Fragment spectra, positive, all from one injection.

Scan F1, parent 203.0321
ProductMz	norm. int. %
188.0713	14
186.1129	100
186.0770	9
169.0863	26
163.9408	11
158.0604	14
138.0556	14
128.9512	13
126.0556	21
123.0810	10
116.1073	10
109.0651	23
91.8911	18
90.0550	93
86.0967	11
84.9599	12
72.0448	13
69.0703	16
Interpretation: By mass alone: 126.0556 C6H8NO2+, 72.0448 C3H6NO+. Formula: undetermined. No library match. Eluted at 2.0 min.

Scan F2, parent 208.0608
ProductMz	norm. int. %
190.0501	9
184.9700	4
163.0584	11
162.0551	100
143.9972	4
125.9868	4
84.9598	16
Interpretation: Likely formula C10H9NO4 ([M+H]+, ion C10H10NO4+). Confidence 0.89. Eluted at 2.0 min.
Fragment ions: 162.0551 C9H8NO2+ (loss of CH2O2) | 190.0501 C10H8NO3+ (loss of H2O)

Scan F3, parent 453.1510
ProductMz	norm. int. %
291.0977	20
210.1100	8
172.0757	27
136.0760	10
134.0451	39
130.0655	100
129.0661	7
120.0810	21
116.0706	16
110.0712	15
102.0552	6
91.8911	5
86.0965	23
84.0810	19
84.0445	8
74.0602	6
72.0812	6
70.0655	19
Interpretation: [M+H]+ of C20H24N2O10; a weak lead is O=C(O)CC(NC(=O)Cc1c[nH]c2ccccc12)C(=O)OC1OC(CO)C(O)C(O)C1O or something close to it. Confidence 0.51. Eluted at 2.1 min.
Fragment ions: 70.0655 C4H8N+ | 72.0812 C4H10N+ | 74.0602 C3H8NO+ | 84.0445 C4H6NO+ | 84.0810 C5H10N+ | 86.0965 C5H12N+ | 102.0552 C4H8NO2+ | 116.0706 C5H10NO2+ | 120.0810 C8H10N+ | 129.0661 C5H9N2O2+ | 130.0655 C9H8N+ | 134.0451 C4H8NO4+ | 136.0760 C8H10NO+ | 172.0757 C11H10NO+ | 291.0977 C14H15N2O5+

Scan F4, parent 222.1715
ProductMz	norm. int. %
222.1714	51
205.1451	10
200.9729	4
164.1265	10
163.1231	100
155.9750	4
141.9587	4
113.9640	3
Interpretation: Likely formula C11H19N5 ([M+H]+, ion C11H20N5+). Confidence 0.86. Eluted at 1.9 min.
Fragment ions: 163.1231 C10H15N2+ (loss of CH5N3) | 205.1451 C11H17N4+ (loss of NH3) | 222.1714 C11H20N5+ (precursor)

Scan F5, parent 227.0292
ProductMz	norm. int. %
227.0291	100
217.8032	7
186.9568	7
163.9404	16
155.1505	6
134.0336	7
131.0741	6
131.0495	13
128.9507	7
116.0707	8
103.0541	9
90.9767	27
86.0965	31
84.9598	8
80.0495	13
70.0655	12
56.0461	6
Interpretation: Formula: undetermined. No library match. Eluted at 2.0 min.

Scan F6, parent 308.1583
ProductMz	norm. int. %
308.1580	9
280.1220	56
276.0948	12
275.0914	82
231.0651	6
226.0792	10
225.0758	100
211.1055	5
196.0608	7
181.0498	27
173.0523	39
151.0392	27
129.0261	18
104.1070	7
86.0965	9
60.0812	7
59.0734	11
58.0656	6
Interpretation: The ion is C13H23N3NaO4+. Another ion of the same compound would help confirm this. Eluted at 2.0 min.

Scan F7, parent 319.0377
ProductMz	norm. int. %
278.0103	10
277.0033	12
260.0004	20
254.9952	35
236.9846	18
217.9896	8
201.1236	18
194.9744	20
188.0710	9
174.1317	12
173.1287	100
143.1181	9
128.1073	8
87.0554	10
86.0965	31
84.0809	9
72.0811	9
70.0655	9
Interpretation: Reads as iron adduct ion (FeC13H15N2O4+). Confidence 0.53. Eluted at 2.0 min.

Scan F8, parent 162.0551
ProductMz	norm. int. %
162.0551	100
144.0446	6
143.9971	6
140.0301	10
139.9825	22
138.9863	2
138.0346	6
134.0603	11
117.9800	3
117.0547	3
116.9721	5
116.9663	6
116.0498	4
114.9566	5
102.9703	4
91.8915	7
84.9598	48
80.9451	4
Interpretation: Tentative composition C9H8NO2+. Eluted at 2.0 min.

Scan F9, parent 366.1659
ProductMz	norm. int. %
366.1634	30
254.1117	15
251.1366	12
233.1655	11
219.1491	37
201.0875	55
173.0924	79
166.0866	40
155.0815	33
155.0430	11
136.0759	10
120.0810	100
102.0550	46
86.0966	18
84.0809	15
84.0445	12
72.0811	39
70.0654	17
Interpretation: [M+H]+ of C17H23N3O6; a weak lead is Glu-Ala-Phe, CC(NC(=O)C(N)CCC(=O)O)C(=O)NC(Cc1ccccc1)C(=O)O or something close to it. Confidence 0.52. Eluted at 2.0 min.
Fragment ions: 70.0654 C4H8N+ | 72.0811 C4H10N+ | 84.0445 C4H6NO+ | 84.0809 C5H10N+ | 86.0966 C5H12N+ | 102.0550 C4H8NO2+ | 120.0810 C8H10N+ | 136.0759 C8H10NO+ | 155.0815 C7H11N2O2+ | 166.0866 C9H12NO2+ | 173.0924 C7H13N2O3+ | 201.0875 C8H13N2O4+ | 219.1491 C13H19N2O+ | 233.1655 C14H21N2O+ | 366.1634 C17H24N3O6+ (precursor)
Candidates for C17H23N3O6 [M+H]+, with the chance of each: Glu-Ala-Phe, CC(NC(=O)C(N)CCC(=O)O)C(=O)NC(Cc1ccccc1)C(=O)O (42%) | something else (58%)

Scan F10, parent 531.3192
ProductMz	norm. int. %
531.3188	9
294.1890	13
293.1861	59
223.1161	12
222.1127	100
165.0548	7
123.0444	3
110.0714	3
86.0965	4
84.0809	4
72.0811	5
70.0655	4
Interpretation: [M+H]+ of C28H42N4O6, probably Kukoamine A, O=C(CCc1ccc(O)c(O)c1)NCCCNCCCCNCCCNC(=O)CCc1ccc(O)c(O)c1. Likely class: Phenols. Confidence 0.79. Eluted at 1.9 min.
Fragment ions: 72.0811 C4H10N+ | 84.0809 C5H10N+ | 165.0548 C9H9O3+ (*C(=O)CCc1ccc(O)c(O)c1) | 222.1127 C12H16NO3+ (*CCCNC(=O)CCc1ccc(O)c(O)c1) | 293.1861 C16H25N2O3+ (*CCCCNCCCNC(=O)CCc1ccc(O)c(O)c1) | 531.3188 C28H43N4O6+ (precursor)
Candidates for C28H42N4O6 [M+H]+, with the chance of each: Kukoamine A, O=C(CCc1ccc(O)c(O)c1)NCCCNCCCCNCCCNC(=O)CCc1ccc(O)c(O)c1 (79%) | Kukoamine B, NCCCN(CCCCNCCCNC(=O)CCc1ccc(O)c(O)c1)C(=O)CCc1ccc(O)c(O)c1 (14%) | something else (7%)

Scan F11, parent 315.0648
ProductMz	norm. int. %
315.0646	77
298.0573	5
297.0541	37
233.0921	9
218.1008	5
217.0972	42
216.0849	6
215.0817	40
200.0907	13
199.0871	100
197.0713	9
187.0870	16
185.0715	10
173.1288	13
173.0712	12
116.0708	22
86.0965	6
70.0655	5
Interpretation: Likely formula C12H14N2O6S ([M+H]+, ion C12H15N2O6S+). Confidence 0.71. Eluted at 2.0 min.
Fragment ions: 70.0655 C4H8N+ | 116.0708 C5H10NO2+ | 173.0712 C10H9N2O+ | 185.0715 C11H9N2O+ | 187.0870 C11H11N2O+ | 215.0817 C12H11N2O2+ (loss of H4O4S) | 217.0972 C12H13N2O2+ (loss of H2O4S) | 233.0921 C12H13N2O3+ (loss of H2O3S) | 297.0541 C12H13N2O5S+ (loss of H2O) | 315.0646 C12H15N2O6S+ (precursor)

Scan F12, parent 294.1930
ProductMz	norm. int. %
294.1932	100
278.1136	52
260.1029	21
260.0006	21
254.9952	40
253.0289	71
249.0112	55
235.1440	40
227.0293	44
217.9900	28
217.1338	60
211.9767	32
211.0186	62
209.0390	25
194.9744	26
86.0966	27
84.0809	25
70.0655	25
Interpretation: By mass alone: 86.0966 C5H12N+, 84.0809 C5H10N+, 70.0655 C4H8N+. Commonly read as 86.0966 (leucine or isoleucine immonium), 84.0809 (lysine or pipecolate immonium), 70.0655 (proline immonium), though other structures fit. Formula: undetermined. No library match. Eluted at 1.9 min.

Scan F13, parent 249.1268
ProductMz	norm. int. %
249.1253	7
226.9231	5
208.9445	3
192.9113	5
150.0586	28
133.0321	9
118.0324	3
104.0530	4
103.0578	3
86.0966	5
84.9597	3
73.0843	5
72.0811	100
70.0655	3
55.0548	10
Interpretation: Likely formula C10H20N2O3S ([M+H]+, ion C10H21N2O3S+). Likely class: Carboxylic acids and derivatives. Confidence 0.97. Eluted at 1.9 min.
Fragment ions: 55.0548 C4H7+ | 72.0811 C4H10N+ | 86.0966 C5H12N+ | 104.0530 C4H10NS+ | 133.0321 C5H9O2S+ | 150.0586 C5H12NO2S+ (loss of C5H9NO) | 249.1253 C10H21N2O3S+ (precursor)
Candidates for C10H20N2O3S [M+H]+, with the chance of each: CSCCC(NC(=O)C(N)C(C)C)C(=O)O (30%) | something else (70%)

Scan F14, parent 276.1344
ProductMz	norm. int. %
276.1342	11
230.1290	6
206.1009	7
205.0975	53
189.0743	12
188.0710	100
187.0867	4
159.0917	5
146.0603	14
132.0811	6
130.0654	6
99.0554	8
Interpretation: [M+H]+ of C14H17N3O3; probably Alanyl-tryptophan, CC(N)C(=O)NC(Cc1c[nH]c2ccccc12)C(=O)O or a near isomer. Likely class: Carboxylic acids and derivatives. Confidence 0.74. Eluted at 2.0 min.
Fragment ions: 99.0554 C4H7N2O+ | 130.0654 C9H8N+ | 132.0811 C9H10N+ | 146.0603 C9H8NO+ | 159.0917 C10H11N2+ | 188.0710 C11H10NO2+ (loss of C3H8N2O) | 205.0975 C11H13N2O2+ (loss of C3H5NO) | 230.1290 C13H16N3O+ (loss of CH2O2) | 276.1342 C14H18N3O3+ (precursor)
Candidates for C14H17N3O3 [M+H]+, with the chance of each: Alanyl-tryptophan, CC(N)C(=O)NC(Cc1c[nH]c2ccccc12)C(=O)O (74%) | something else (26%)

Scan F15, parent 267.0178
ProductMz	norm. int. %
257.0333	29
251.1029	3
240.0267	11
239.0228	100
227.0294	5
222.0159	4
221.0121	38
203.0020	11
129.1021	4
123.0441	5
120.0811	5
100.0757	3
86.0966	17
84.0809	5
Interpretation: Mass differences fit CO to 239.0228, CH2O2 to 221.0121, CH2O2 + H2O to 203.0020. By mass alone: 123.0441 C7H7O2+. Formula: undetermined. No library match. Eluted at 2.0 min.

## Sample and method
Source: Homo sapiens
Mass spectrometer: Q Exactive
Study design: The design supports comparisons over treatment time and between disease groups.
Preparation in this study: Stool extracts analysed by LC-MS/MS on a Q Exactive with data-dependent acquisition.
Material: feces
Time: week 14
Clinical group: ulcerative colitis
Data set: Untargeted Metabolomics Samples UCSD
Repository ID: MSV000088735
